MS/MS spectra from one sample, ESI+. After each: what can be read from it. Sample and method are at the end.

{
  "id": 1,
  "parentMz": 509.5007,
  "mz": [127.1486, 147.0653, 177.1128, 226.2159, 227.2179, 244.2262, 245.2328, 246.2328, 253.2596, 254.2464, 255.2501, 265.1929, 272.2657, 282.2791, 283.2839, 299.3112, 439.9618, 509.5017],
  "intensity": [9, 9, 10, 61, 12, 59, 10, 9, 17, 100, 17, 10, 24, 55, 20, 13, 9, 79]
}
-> Best ion formula, uncertain: C32H65N2O2+. A better scan would help confirm this. Retention time: 9.8 min.
Possible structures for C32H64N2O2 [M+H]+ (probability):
N-[2-(tetradecanoylamino)ethyl]hexadecanamide, CCCCCCCCCCCCCCCC(=O)NCCNC(=O)CCCCCCCCCCCCC, p=0.10
other, p=0.90
Peaks:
m/z 509.5017 precursor
m/z 282.2791 C18H36NO+
m/z 254.2464 C16H32NO+
m/z 244.2262 C14H30NO2+
m/z 226.2159 C14H28NO+
m/z 127.1486 C9H19+

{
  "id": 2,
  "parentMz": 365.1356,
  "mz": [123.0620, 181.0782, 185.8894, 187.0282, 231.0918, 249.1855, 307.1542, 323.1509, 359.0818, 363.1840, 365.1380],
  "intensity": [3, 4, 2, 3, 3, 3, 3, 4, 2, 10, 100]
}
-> Best ion formula, uncertain: C20H22NaO5+. Another ion of the same compound would help confirm this. Retention time: 9.9 min.

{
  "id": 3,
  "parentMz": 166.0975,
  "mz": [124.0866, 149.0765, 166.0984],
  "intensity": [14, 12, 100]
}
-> Likely formula C8H11N3O ([M+H]+, ion C8H12N3O+). Retention time: 9.9 min.
Peaks:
m/z 166.0984 precursor
m/z 124.0866 C6H10N3+

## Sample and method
Species: Homo sapiens
Mass spectrometer: maXis
Preparation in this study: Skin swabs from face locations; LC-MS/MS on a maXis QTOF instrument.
Material: facial skin swab
Treatment: Colgate facial cleanser
Time: day 1, 4 hours after first use
Study: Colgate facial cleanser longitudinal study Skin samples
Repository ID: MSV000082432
